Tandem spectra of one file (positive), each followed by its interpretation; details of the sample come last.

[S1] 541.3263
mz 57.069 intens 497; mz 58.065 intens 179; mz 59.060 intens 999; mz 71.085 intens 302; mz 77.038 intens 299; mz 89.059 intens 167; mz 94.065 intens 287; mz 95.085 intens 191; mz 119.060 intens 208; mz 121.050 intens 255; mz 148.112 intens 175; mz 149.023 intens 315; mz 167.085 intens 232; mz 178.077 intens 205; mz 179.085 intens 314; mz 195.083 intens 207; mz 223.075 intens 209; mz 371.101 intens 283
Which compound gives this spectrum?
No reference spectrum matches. No confident formula. Small ions: 148.112 C10H14N+, 94.065 C6H8N+, 89.059 C4H9O2+, 77.038 C6H5+, 71.085 C5H11+, 59.060 C2H7N2+, 58.065 C3H8N+. It comes off at 19.0 min.

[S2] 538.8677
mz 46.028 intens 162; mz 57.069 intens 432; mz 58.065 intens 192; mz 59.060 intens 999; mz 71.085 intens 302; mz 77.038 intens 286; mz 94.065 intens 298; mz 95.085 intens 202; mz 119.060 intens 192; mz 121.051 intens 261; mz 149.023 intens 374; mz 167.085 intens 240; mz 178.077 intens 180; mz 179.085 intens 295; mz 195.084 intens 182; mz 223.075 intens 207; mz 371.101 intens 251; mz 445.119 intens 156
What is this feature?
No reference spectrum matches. No confident formula. Small ions: 94.065 C6H8N+, 71.085 C5H11+, 59.060 C2H7N2+, 58.065 C3H8N+. It comes off at 19.0 min.

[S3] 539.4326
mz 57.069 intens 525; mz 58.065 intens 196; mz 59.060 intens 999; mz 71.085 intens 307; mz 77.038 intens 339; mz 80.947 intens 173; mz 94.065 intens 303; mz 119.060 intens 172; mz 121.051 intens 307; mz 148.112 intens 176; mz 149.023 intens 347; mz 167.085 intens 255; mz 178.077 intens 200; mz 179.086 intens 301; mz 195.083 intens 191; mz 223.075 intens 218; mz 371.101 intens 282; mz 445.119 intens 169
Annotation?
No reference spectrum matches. No confident formula. Small ions: 148.112 C10H14N+, 94.065 C6H8N+, 71.085 C5H11+, 59.060 C2H7N2+, 58.065 C3H8N+. It comes off at 19.0 min.

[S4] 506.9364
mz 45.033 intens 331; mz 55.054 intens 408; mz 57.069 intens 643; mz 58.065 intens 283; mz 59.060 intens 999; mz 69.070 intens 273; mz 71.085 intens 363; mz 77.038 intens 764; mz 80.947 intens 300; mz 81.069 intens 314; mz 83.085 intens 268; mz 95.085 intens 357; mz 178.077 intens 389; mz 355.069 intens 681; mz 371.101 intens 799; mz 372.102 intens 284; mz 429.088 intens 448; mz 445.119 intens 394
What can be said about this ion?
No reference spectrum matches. No confident formula. Small ions: 83.085 C6H11+, 81.069 C6H9+, 71.085 C5H11+, 69.070 C5H9+, 58.065 C3H8N+. It comes off at 19.0 min.

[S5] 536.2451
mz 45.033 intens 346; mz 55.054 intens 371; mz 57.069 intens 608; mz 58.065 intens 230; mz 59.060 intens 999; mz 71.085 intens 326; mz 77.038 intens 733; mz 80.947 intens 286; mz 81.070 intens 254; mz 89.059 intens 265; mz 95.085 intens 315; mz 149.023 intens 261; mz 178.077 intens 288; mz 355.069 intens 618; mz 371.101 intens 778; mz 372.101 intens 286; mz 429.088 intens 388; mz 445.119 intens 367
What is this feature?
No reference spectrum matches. No confident formula. Small ions: 95.085 C7H11+, 81.070 C6H9+, 71.085 C5H11+, 59.060 C2H7N2+, 58.065 C3H8N+. It comes off at 19.0 min.

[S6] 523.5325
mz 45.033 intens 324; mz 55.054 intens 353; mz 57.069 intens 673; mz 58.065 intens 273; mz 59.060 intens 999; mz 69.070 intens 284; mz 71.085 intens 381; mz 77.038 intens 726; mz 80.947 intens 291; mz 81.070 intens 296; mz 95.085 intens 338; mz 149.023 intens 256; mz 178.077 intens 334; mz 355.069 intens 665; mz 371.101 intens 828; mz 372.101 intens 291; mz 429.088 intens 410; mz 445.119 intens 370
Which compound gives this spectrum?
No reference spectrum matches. No confident formula. Small ions: 81.070 C6H9+, 71.085 C5H11+, 69.070 C5H9+, 59.060 C2H7N2+, 58.065 C3H8N+. It comes off at 19.0 min.

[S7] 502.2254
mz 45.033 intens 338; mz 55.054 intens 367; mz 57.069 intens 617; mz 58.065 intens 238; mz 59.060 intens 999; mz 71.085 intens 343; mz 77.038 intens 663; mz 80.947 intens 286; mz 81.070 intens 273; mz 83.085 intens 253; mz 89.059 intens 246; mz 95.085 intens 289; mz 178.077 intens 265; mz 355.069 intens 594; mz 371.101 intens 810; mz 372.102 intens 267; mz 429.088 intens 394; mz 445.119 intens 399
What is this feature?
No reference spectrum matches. No confident formula. Small ions: 89.059 C4H9O2+, 83.085 C6H11+, 81.070 C6H9+, 77.038 C6H5+, 71.085 C5H11+, 59.060 C2H7N2+, 58.065 C3H8N+. It comes off at 18.9 min.

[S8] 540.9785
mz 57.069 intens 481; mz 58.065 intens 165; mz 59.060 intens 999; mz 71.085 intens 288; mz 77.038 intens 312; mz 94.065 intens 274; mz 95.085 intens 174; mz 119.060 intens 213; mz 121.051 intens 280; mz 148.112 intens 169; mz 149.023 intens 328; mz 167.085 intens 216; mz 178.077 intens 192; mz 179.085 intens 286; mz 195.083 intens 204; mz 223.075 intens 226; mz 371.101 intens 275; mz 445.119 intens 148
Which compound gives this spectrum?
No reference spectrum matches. No confident formula. Small ions: 119.060 C7H7N2+, 94.065 C6H8N+, 71.085 C5H11+, 59.060 C2H7N2+, 58.065 C3H8N+. It comes off at 19.0 min.

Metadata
Organism listed for the study: Water
Method: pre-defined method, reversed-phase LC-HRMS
Material: drinking water passive sampler extract
Accession: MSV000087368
